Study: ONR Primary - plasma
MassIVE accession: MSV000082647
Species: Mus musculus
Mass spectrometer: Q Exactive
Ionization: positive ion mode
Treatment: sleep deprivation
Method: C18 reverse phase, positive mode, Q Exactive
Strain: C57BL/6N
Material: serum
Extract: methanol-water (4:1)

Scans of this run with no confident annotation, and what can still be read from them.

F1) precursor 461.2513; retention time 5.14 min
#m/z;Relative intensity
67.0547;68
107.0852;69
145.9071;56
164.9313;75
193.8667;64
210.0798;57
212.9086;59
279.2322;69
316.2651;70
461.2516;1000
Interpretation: Tentative composition C24H38NaO7+. This ion alone may not settle the call.

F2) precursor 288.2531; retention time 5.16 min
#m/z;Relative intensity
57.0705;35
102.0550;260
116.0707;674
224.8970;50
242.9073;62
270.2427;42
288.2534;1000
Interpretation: Main product ions: 116.0707 C5H10NO2+, 102.0550 C4H8NO2+. Likely 2-(dodecylamino)-3-hydroxybutanoic acid, CCCCCCCCCCCCNC(C(=O)O)C(C)O or a close isomer (C16H33NO3, [M+H]+). Confidence 0.78.
Possible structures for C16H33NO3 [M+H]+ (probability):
34% 2-(dodecylamino)-3-hydroxybutanoic acid, CCCCCCCCCCCCNC(C(=O)O)C(C)O
6% 3-[2-hydroxydodecyl(methyl)amino]propanoic acid, CCCCCCCCCCC(O)CN(C)CCC(=O)O
60% something else

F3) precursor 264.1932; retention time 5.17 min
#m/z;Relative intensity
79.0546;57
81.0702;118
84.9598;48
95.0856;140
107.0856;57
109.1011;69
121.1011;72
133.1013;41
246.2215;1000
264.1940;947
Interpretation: Ion formula C14H27NNaO2+; adduct and structure open. This ion alone may not settle the call.

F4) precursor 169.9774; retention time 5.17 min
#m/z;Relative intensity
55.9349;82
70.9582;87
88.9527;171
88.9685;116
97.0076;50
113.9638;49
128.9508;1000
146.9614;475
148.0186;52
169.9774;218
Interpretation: Reads as inorganic or metal-containing ion. Confidence 0.80.

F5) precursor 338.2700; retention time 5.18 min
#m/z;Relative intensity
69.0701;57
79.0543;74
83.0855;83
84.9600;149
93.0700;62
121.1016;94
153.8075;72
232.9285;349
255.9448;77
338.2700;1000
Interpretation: By mass alone: 121.1016 C9H13+, 93.0700 C7H9+, 83.0855 C6H11+, 79.0543 C6H7+, 69.0701 C5H9+. No formula scored well. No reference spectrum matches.

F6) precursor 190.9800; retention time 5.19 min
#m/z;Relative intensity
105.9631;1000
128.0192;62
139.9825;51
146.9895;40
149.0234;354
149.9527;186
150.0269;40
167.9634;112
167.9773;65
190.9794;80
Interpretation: Reads as inorganic or metal-containing ion. Confidence 0.80.

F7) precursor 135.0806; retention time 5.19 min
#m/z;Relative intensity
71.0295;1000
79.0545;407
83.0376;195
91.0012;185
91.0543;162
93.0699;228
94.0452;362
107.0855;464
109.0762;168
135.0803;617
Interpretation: Precursor loses CO to 107.0855, C2H2O to 93.0699. Ion formula C9H11O+; adduct and structure open.

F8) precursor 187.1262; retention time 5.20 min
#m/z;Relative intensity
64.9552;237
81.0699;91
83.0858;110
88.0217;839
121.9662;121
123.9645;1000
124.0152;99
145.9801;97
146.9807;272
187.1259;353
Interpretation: By mass alone: 83.0858 C6H11+, 81.0699 C6H9+. No formula scored well. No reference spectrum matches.
